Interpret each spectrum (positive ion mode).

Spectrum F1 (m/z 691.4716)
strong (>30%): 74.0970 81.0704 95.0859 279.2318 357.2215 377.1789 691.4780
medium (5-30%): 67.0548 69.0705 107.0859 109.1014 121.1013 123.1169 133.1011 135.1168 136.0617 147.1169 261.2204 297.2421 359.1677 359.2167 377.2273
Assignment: By mass alone: 136.0617 C5H6N5+, 109.1014 C8H13+, 107.0859 C8H11+, 95.0859 C7H11+, 81.0704 C6H9+. No confident formula. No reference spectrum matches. Retention 8.3 min.

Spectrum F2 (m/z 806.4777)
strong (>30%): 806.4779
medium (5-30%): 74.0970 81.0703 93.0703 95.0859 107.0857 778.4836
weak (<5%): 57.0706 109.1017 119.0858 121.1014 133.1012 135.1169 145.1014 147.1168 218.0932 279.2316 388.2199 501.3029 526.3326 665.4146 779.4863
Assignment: Losses from the precursor: CO to 778.4836. By mass alone: 119.0858 C9H11+, 109.1017 C8H13+, 107.0857 C8H11+, 95.0859 C7H11+, 93.0703 C7H9+, 81.0703 C6H9+, 74.0970 C4H12N+. No confident formula. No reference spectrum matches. Retention 8.3 min.

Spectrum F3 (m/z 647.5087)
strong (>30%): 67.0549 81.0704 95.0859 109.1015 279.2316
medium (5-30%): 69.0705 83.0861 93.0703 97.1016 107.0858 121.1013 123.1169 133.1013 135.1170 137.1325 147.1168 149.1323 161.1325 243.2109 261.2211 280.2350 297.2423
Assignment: Tentative composition C36H71O9+. This ion alone may not settle the call. Retention 8.3 min.

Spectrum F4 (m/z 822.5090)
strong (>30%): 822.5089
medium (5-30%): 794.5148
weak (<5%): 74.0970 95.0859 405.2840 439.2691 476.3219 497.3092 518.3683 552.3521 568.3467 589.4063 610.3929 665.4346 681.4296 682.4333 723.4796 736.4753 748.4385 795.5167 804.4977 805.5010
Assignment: Losses from the precursor: CO to 794.5148. Tentative composition C42H69N7NaO8+. This ion alone may not settle the call. Retention 8.3 min.

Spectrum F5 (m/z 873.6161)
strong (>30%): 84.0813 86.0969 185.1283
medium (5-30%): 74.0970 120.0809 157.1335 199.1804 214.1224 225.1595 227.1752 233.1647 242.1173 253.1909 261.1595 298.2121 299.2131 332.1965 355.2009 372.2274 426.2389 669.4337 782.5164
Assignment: By mass alone: 157.1335 C8H17N2O+, 120.0809 C8H10N+, 86.0969 C5H12N+, 84.0813 C5H10N+, 74.0970 C4H12N+. No confident formula. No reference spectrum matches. Retention 8.3 min.

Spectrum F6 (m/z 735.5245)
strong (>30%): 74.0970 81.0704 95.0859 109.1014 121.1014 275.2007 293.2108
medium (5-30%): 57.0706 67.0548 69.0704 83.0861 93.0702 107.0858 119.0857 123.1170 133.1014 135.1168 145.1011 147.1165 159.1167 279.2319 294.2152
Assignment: By mass alone: 119.0857 C9H11+, 109.1014 C8H13+, 107.0858 C8H11+, 95.0859 C7H11+, 93.0702 C7H9+, 81.0704 C6H9+. No confident formula. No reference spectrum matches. Retention 8.3 min.

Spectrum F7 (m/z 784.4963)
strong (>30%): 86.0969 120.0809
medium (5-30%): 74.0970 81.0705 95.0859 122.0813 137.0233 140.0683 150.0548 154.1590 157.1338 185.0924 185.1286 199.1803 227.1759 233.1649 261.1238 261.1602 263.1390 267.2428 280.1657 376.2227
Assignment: By mass alone: 157.1338 C8H17N2O+, 154.1590 C10H20N+, 150.0548 C8H8NO2+, 122.0813 C4H12NO3+, 120.0809 C8H10N+, 95.0859 C7H11+, 86.0969 C5H12N+. No confident formula. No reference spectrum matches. Retention 8.3 min.

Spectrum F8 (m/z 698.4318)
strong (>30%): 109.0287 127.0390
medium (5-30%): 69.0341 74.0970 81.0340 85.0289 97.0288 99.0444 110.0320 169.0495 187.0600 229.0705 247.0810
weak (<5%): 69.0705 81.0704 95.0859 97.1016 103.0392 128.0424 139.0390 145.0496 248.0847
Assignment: Ion C33H64NO14+, likely [M+NH4]+ of C33H60O14; structure open. Retention 8.3 min.
Candidates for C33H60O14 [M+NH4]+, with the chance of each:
CC(=O)OCC1OC(OC2C(OC(C)CCCCCCCCCCCCCCCCC(=O)O)OC(CO)C(O)C2O)C(O)C(O)C1O (in silico), p=8%
COC(=O)CCCCCCCCCCCCCCCC(C)OC1OC(COC(C)=O)C(O)C(O)C1OC1OC(CO)C(O)C(O)C1O, p=3%
none of these, p=89%

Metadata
Source given for the study: environmental samples
MS platform: Q Exactive HF
Preparation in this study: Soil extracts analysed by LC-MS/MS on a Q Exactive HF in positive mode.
Material: forest soil
Method: positive mode LC-MS/MS, Q Exactive HF
Setting: forest
Project: Tuebingen Forest Soil Meta-Metabolome
